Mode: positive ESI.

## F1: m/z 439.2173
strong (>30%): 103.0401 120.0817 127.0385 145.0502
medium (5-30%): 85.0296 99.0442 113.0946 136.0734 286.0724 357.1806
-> Small ions: 120.0817 C8H10N+, 99.0442 C5H7O2+. No formula scored well. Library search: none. Retention time: 217 s.

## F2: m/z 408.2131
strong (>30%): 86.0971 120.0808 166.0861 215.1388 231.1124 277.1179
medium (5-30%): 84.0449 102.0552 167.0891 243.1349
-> Ion C20H30N3O6+, likely [M+H]+ of C20H29N3O6; structure open. Confidence 1.00. Retention time: 223 s.
Peak formulas, by exact mass: m/z 84.0449 C4H6NO+; m/z 86.0971 C5H12N+; m/z 102.0552 C4H8NO2+; m/z 120.0808 C8H10N+; m/z 166.0861 C9H12NO2+; m/z 215.1388 C10H19N2O3+; m/z 231.1124 C13H15N2O2+; m/z 243.1349 C11H19N2O4+; m/z 277.1179 C14H17N2O4+
Structure candidates for C20H29N3O6 [M+H]+, most likely first: Ile-Glu-Phe, CCC(C)C(N)C(=O)NC(CCC(=O)O)C(=O)NC(Cc1ccccc1)C(=O)O, p=17%; Leu-Glu-Phe, CC(C)CC(N)C(=O)NC(CCC(=O)O)C(=O)NC(Cc1ccccc1)C(=O)O, p=13%; something else, p=70%

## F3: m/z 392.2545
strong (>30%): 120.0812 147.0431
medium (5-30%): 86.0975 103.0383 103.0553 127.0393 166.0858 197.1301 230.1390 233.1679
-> Ion C21H34N3O4+, likely [M+H]+ of C21H33N3O4; structure open. Confidence 0.76. Retention time: 256 s.
Peak formulas, by exact mass: m/z 86.0975 C5H12N+; m/z 103.0383 C4H7O3+; m/z 103.0553 C8H7+; m/z 120.0812 C8H10N+; m/z 127.0393 C6H7O3+; m/z 147.0431 C7H5N3O+•; m/z 166.0858 C9H12NO2+; m/z 230.1390 C11H20NO4+
Structure candidates for C21H33N3O4 [M+H]+, most likely first: Leu-Phe-Leu, CC(C)CC(N)C(=O)NC(Cc1ccccc1)C(=O)NC(CC(C)C)C(=O)O, p=15%; Leu-Leu-Phe, CC(C)CC(N)C(=O)NC(CC(C)C)C(=O)NC(Cc1ccccc1)C(=O)O, p=8%; Leu-Phe-Ile, CCC(C)C(NC(=O)C(Cc1ccccc1)NC(=O)C(N)CC(C)C)C(=O)O, p=7%; Phe-Leu-Ile, CCC(C)C(NC(=O)C(CC(C)C)NC(=O)C(N)Cc1ccccc1)C(=O)O, p=6%; Phe-Leu-Leu, CC(C)CC(NC(=O)C(CC(C)C)NC(=O)C(N)Cc1ccccc1)C(=O)O, p=5%; something else, p=59%

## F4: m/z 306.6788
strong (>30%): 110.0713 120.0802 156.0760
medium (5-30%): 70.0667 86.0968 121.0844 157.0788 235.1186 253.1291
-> Small ions: 86.0968 C5H12N+. No formula scored well. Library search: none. Retention time: 207 s.

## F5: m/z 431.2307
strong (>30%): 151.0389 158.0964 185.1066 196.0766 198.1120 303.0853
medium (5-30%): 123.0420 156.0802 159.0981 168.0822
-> Small ions: 158.0964 C11H12N+, 156.0802 C11H10N+. No formula scored well. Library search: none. Retention time: 221 s.

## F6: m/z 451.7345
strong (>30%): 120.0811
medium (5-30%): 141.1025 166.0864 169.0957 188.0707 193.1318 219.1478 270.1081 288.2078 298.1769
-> Small ions: 141.1025 C7H13N2O+, 120.0811 C8H10N+. No formula scored well. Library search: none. Retention time: 254 s.

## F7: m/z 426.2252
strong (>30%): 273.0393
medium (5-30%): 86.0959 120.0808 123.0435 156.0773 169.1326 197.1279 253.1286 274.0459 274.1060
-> Small ions: 120.0808 C8H10N+, 86.0959 C5H12N+. No formula scored well. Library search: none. Retention time: 244 s.

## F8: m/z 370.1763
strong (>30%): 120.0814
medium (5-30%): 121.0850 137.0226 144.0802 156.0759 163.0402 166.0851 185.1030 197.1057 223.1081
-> Tentative composition C20H24N3O4+. Confidence 0.85. Retention time: 237 s.
Peak formulas, by exact mass: m/z 120.0814 C8H10N+; m/z 137.0226 C7H5O3+; m/z 144.0802 C10H10N+; m/z 156.0759 C6H10N3O2+; m/z 223.1081 C11H15N2O3+

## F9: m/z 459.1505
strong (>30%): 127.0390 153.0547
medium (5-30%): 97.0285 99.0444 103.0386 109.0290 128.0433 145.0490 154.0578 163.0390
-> Ion C20H27O12+, likely [M+H]+ of C20H26O12; structure open. Confidence 0.74. Retention time: 212 s.
Peak formulas, by exact mass: m/z 97.0285 C5H5O2+; m/z 99.0444 C5H7O2+; m/z 103.0386 C4H7O3+; m/z 109.0290 C6H5O2+; m/z 127.0390 C6H7O3+; m/z 145.0490 C6H9O4+; m/z 153.0547 C8H9O3+; m/z 163.0390 C9H7O3+
Structure candidates for C20H26O12 [M+H]+, most likely first: COC(=O)c1ccc(OC2OC(COC(=O)CC(C)(O)CC(=O)O)C(O)C(O)C2O)cc1 (in silico), p=5%; COC(=O)c1ccccc1OC1OC(COC(=O)CC(C)(O)CC(=O)O)C(O)C(O)C1O (in silico), p=3%; COc1cc(C=O)ccc1OC1OC(COC(=O)CC(C)(O)CC(=O)O)C(O)C(O)C1O (in silico), p=3%; something else, p=89%

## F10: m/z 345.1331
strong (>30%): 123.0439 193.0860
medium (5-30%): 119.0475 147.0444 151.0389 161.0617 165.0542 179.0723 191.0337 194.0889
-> Ion C19H21O6+, likely [M+H]+ of C19H20O6; structure open. Confidence 0.80. Retention time: 258 s.
Peak formulas, by exact mass: m/z 123.0439 C7H7O2+; m/z 147.0444 C9H7O2+; m/z 151.0389 C8H7O3+; m/z 165.0542 C9H9O3+; m/z 191.0337 C10H7O4+; m/z 193.0860 C11H13O3+

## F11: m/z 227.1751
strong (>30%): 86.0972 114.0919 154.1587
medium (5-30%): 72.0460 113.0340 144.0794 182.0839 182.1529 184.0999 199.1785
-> Tentative composition C12H23N2O2+. This spectrum alone may not be enough to confirm it. Confidence 0.81. Retention time: 258 s.
Peak formulas, by exact mass: m/z 86.0972 C5H12N+; m/z 113.0340 C4H5N2O2+; m/z 114.0919 C6H12NO+; m/z 154.1587 C10H20N+
Structure candidates, most likely first: Cyclo(L-leucyl-leucyl), CC(C)CC1NC(=O)C(CC(C)C)NC1=O as [M+H]+, p=32%; Cyclo-(Leu-Ile), CCC(C)C1N=C(O)C(CC(C)C)N=C1O as [M+H]+, p=6%; cyclo(L-isoleucyl-isoleucyl), CCC(C)C1NC(=O)C(C(C)CC)NC1=O as [M+H]+, p=4%; Leucylleucine, CC(C)CC(N)C(=O)NC(CC(C)C)C(=O)O as [M+H-H2O]+, p=3%; something else, p=55%

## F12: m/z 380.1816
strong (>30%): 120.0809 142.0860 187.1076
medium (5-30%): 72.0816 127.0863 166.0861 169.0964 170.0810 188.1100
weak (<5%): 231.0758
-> [M+H]+ of C18H25N3O6; a weak lead is Asp-Val-Phe, CC(C)C(NC(=O)C(N)CC(=O)O)C(=O)NC(Cc1ccccc1)C(=O)O or something close to it. Class: Polypeptides. Confidence 0.69. Retention time: 204 s.
Peak formulas, by exact mass: m/z 72.0816 C4H10N+; m/z 120.0809 C8H10N+; m/z 127.0863 C6H11N2O+; m/z 142.0860 C7H12NO2+; m/z 166.0861 C9H12NO2+; m/z 169.0964 C8H13N2O2+; m/z 170.0810 C8H12NO3+; m/z 187.1076 C8H15N2O3+; m/z 231.0758 C12H11N2O3+
Structure candidates for C18H25N3O6 [M+H]+, most likely first: Asp-Val-Phe, CC(C)C(NC(=O)C(N)CC(=O)O)C(=O)NC(Cc1ccccc1)C(=O)O, p=69%; something else, p=31%

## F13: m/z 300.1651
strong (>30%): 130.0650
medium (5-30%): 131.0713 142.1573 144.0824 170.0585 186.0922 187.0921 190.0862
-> Candidate ion formulas, none certain: C11H26NO8+ 0.14. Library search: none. Retention time: 259 s.

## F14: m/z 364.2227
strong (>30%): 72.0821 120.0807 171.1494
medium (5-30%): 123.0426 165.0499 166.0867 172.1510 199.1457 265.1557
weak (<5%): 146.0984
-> Likely Val-Val-Phe, CC(C)C(N)C(=O)NC(C(=O)NC(Cc1ccccc1)C(=O)O)C(C)C or a close isomer (C19H29N3O4, [M+H]+). Class: Polypeptides. Confidence 0.72. Retention time: 217 s.
Peak formulas, by exact mass: m/z 120.0807 C8H10N+; m/z 166.0867 C9H12NO2+; m/z 171.1494 C9H19N2O+; m/z 265.1557 C14H21N2O3+
Structure candidates for C19H29N3O4 [M+H]+, most likely first: Val-Val-Phe, CC(C)C(N)C(=O)NC(C(=O)NC(Cc1ccccc1)C(=O)O)C(C)C, p=72%; something else, p=28%

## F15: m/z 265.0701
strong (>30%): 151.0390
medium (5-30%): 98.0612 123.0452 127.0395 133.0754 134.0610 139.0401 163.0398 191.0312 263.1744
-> Small ions: 133.0754 C8H9N2+, 127.0395 C6H7O3+. No formula scored well. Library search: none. Retention time: 220 s.

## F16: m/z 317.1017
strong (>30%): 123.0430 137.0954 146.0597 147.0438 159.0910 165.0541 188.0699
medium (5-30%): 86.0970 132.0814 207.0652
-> Small ions: 159.0910 C10H11N2+, 132.0814 C9H10N+, 86.0970 C5H12N+. No formula scored well. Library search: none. Retention time: 217 s.

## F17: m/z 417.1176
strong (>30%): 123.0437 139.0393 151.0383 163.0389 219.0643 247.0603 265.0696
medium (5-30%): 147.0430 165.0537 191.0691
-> Candidate ion formulas, none certain: C20H19F2N4O2S+ 0.83. Top candidate: [M+H]+ of C20H18F2N4O2S. Assuming C20H19F2N4O2S+: assigned ions: 247.0603 C11H13F2O2S+, 163.0389 C7H9F2S+, 151.0383 C6H9F2S+, 139.0393 C5H9F2S+, 123.0437 C7H7O2+. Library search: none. Retention time: 217 s.

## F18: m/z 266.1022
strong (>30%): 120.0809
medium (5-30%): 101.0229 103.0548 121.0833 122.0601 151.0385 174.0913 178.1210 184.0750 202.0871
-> [M+H]+ of C13H15NO5; best candidate, uncertain: N-succinyl-phenylalanine, O=C(O)CCC(=O)NC(Cc1ccccc1)C(=O)O. Class: Carboxylic acids and derivatives. Confidence 0.66. Retention time: 211 s.
Peak formulas, by exact mass: m/z 101.0229 C4H5O3+; m/z 103.0548 C8H7+; m/z 120.0809 C8H10N+; m/z 122.0601 C7H8NO+; m/z 151.0385 C8H7O3+; m/z 174.0913 C11H12NO+; m/z 184.0750 C12H10NO+; m/z 202.0871 C12H12NO2+
Structure candidates for C13H15NO5 [M+H]+, most likely first: N-succinyl-phenylalanine, O=C(O)CCC(=O)NC(Cc1ccccc1)C(=O)O, p=66%; something else, p=34%

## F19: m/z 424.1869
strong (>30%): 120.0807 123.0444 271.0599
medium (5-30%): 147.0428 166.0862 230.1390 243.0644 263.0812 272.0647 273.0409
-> Tentative composition C23H26N3O5+. Confidence 0.52. Retention time: 270 s.
Peak formulas, by exact mass: m/z 120.0807 C8H10N+; m/z 123.0444 C7H7O2+; m/z 147.0428 C7H5N3O+•; m/z 166.0862 C9H12NO2+; m/z 230.1390 C11H20NO4+; m/z 263.0812 C16H11N2O2+; m/z 271.0599 C15H11O5+

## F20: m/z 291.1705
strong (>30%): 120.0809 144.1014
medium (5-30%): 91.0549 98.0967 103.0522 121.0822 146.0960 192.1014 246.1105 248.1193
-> Ion C16H23N2O3+, likely [M+H]+ of C16H22N2O3; structure open. Confidence 0.86. Retention time: 253 s.
Peak formulas, by exact mass: m/z 91.0549 C7H7+; m/z 98.0967 C6H12N+; m/z 120.0809 C8H10N+; m/z 144.1014 C7H14NO2+; m/z 146.0960 C10H12N+; m/z 192.1014 C11H14NO2+

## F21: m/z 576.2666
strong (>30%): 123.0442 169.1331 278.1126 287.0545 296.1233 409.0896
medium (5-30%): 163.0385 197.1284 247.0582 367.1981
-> Ion C27H38N5O9+, likely [M+H]+ of C27H37N5O9; structure open. Confidence 0.77. Retention time: 207 s.
Peak formulas, by exact mass: m/z 123.0442 C7H7O2+; m/z 163.0385 C9H7O3+; m/z 169.1331 C9H17N2O+; m/z 197.1284 C10H17N2O2+; m/z 247.0582 C11H9N3O4+•; m/z 278.1126 C13H16N3O4+; m/z 287.0545 C15H11O6+; m/z 296.1233 C13H18N3O5+
Structure candidates for C27H37N5O9 [M+H]+, most likely first: CC(C)C(NC(=O)C1CCCN1C(=O)C(CO)NC(=O)C1CCC(=O)N1)C(=O)NC(Cc1ccc(O)cc1)C(=O)O (in silico), p=11%; something else, p=89%

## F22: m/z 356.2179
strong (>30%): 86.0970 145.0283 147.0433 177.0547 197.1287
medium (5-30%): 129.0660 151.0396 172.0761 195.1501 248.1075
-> Ion formula C17H30N3O5+; adduct and structure open. This scan alone may not settle the call. Confidence 0.98. Retention time: 245 s.
Peak formulas, by exact mass: m/z 86.0970 C5H12N+; m/z 129.0660 C5H9N2O2+; m/z 145.0283 C9H5O2+; m/z 147.0433 C9H7O2+; m/z 151.0396 C8H7O3+; m/z 172.0761 C11H10NO+; m/z 177.0547 C10H9O3+; m/z 195.1501 C11H19N2O+; m/z 197.1287 C10H17N2O2+

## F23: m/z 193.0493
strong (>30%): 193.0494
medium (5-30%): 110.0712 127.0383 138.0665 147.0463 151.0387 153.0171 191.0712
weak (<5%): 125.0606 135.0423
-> Losses from the precursor: C2H2O to 151.0387. Small ions: 125.0606 C7H9O2+, 110.0712 C5H8N3+. No formula scored well. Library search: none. Retention time: 253 s.

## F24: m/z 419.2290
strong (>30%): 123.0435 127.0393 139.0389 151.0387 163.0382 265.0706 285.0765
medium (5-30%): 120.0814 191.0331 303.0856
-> Tentative composition C21H31N4O5+. Confidence 0.60. Retention time: 222 s.
Peak formulas, by exact mass: m/z 120.0814 C8H10N+; m/z 123.0435 C7H7O2+; m/z 127.0393 C6H7O3+; m/z 139.0389 C7H7O3+; m/z 151.0387 C8H7O3+; m/z 265.0706 C11H11N3O5+•; m/z 303.0856 C14H13N3O5+•

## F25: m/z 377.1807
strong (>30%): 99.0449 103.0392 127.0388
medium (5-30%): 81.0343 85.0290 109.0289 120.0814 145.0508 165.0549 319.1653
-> Small ions: 120.0814 C8H10N+, 109.0289 C6H5O2+, 103.0392 C4H7O3+, 99.0449 C5H7O2+, 85.0290 C4H5O2+, 81.0343 C5H5O+. No formula scored well. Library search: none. Retention time: 235 s.

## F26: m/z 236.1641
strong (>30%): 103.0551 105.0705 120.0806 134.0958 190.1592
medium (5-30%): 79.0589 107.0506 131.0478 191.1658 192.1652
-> [M+H]+ of C14H21NO2; a weak lead is 2-(pentylamino)-3-phenylpropanoic acid, CCCCCNC(Cc1ccccc1)C(=O)O or something close to it. Class: Carboxylic acids and derivatives. Confidence 0.51. Retention time: 228 s.
Peak formulas, by exact mass: m/z 103.0551 C8H7+; m/z 105.0705 C8H9+; m/z 120.0806 C8H10N+; m/z 134.0958 C9H12N+; m/z 190.1592 C13H20N+
Structure candidates for C14H21NO2 [M+H]+, most likely first: 2-(pentylamino)-3-phenylpropanoic acid, CCCCCNC(Cc1ccccc1)C(=O)O, p=39%; 2-(3-methylbutylamino)-3-phenylpropanoic acid, CC(C)CCNC(Cc1ccccc1)C(=O)O, p=16%; something else, p=45%

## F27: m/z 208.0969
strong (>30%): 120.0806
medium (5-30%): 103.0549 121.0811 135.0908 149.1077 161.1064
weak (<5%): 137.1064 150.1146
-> Likely N-acetylphenylalanine, CC(=O)NC(Cc1ccccc1)C(=O)O (C11H13NO3, [M+H]+). Class: Carboxylic acids and derivatives. Confidence 0.76. Retention time: 206 s.
Peak formulas, by exact mass: m/z 103.0549 C8H7+; m/z 120.0806 C8H10N+ phenylalanine immonium
Structure candidates for C11H13NO3 [M+H]+, most likely first: N-acetylphenylalanine, CC(=O)NC(Cc1ccccc1)C(=O)O, p=76%; something else, p=24%

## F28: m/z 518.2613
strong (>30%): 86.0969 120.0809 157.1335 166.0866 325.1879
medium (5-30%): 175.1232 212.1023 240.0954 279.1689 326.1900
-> Ion C25H36N5O7+, likely [M+H]+ of C25H35N5O7; structure open. Class: Polypeptides. Confidence 0.85. Retention time: 250 s.
Peak formulas, by exact mass: m/z 86.0969 C5H12N+; m/z 120.0809 C8H10N+; m/z 157.1335 C8H17N2O+; m/z 166.0866 C9H12NO2+; m/z 175.1232 C11H15N2+; m/z 212.1023 C9H14N3O3+; m/z 325.1879 C15H25N4O4+

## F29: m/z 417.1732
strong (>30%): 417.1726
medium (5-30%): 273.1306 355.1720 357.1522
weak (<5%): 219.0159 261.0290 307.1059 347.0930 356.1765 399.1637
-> [M+Na]+ of C17H30O10; a weak lead is CCCC(C)OC1OC(COC(=O)CC(C)(O)CC(=O)O)C(O)C(O)C1O or something close to it. Class: Saccharolipids. Confidence 0.58. Retention time: 233 s.
Peak formulas, by exact mass: m/z 273.1306 C11H22NaO6+; m/z 355.1720 C16H28NaO7+; m/z 357.1522 C15H26NaO8+; m/z 399.1637 C17H28NaO9+; m/z 417.1726 C17H30NaO10+ precursor
Structure candidates for C17H30O10 [M+Na]+, most likely first: CCCC(C)OC1OC(COC(=O)CC(C)(O)CC(=O)O)C(O)C(O)C1O, p=58%; something else, p=42%

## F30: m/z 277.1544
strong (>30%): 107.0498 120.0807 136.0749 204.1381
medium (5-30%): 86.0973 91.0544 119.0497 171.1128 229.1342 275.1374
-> [M+H]+ of C15H20N2O3; a weak lead is Cyclo(Tyr-Leu), CC(C)CC1NC(=O)C(Cc2ccc(O)cc2)NC1=O or something close to it. Class: Carboxylic acids and derivatives. Confidence 0.57. Retention time: 208 s.
Peak formulas, by exact mass: m/z 86.0973 C5H12N+; m/z 91.0544 C7H7+; m/z 107.0498 C7H7O+; m/z 119.0497 C8H7O+; m/z 120.0807 C8H10N+; m/z 136.0749 C8H10NO+; m/z 171.1128 C8H15N2O2+; m/z 204.1381 C13H18NO+; m/z 229.1342 C14H17N2O+
Structure candidates for C15H20N2O3 [M+H]+, most likely first: Cyclo(Tyr-Leu), CC(C)CC1NC(=O)C(Cc2ccc(O)cc2)NC1=O, p=57%; CCC(C)C1NC(=O)C(Cc2ccc(O)cc2)NC1=O, p=16%; something else, p=27%

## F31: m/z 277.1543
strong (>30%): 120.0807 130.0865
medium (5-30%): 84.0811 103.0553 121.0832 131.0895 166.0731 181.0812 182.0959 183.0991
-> Ion C15H21N2O3+, likely [M+H]+ of C15H20N2O3; structure open. Class: Carboxylic acids and derivatives. Confidence 0.70. Retention time: 267 s.
Peak formulas, by exact mass: m/z 84.0811 C5H10N+; m/z 103.0553 C8H7+; m/z 120.0807 C8H10N+; m/z 130.0865 C6H12NO2+; m/z 182.0959 C13H12N+
Structure candidates for C15H20N2O3 [M+H]+, most likely first: NC(Cc1ccccc1)C(=O)N1CCCCC1C(=O)O, p=6%; CC1(C(=O)O)CCCN1C(=O)C(N)Cc1ccccc1, p=5%; CC(C(=O)O)N1C(=O)C(Cc2ccccc2)NC1(C)C, p=4%; something else, p=85%

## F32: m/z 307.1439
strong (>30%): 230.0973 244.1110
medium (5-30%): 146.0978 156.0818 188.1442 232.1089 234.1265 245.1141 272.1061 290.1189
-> Losses from the precursor: H2O + NH3 to 272.1061. No formula scored well. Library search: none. Retention time: 250 s.

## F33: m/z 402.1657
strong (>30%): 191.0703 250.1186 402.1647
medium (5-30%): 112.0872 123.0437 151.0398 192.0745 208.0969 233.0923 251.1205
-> Ion C20H24N3O6+, likely [M+H]+ of C20H23N3O6; structure open. Confidence 0.77. Retention time: 204 s.
Peak formulas, by exact mass: m/z 112.0872 C5H10N3+; m/z 123.0437 C7H7O2+; m/z 151.0398 C8H7O3+; m/z 191.0703 C11H11O3+; m/z 208.0969 C11H14NO3+; m/z 233.0923 C12H13N2O3+; m/z 250.1186 C12H16N3O3+; m/z 402.1647 C20H24N3O6+ precursor

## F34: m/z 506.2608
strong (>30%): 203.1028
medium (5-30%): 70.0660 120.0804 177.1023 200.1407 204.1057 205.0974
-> Small ions: 120.0804 C8H10N+, 70.0660 C4H8N+. No formula scored well. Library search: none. Retention time: 209 s.

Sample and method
Source given for the study: food metagenome
MS platform: maXis
Study design: Grain, plant, animal-feed and complex food samples from the Global FoodOmics project were profiled by untargeted LC-MS/MS. The design is a survey of many different foods with no intervention.
Preparation in this study: Ethanol extraction of food samples; C18 reversed-phase UHPLC, Bruker maXis Impact QTOF, positive-mode data-dependent LC-MS/MS.
Sample metadata: method: C18 RP-UHPLC, positive mode LC-MS/MS, Bruker maXis Impact; extract: ethanol; food description: aztec chocolate dome; material: Milk_chocolate_candy_plain
Study: GFOP - Food - Plate22 grain complex
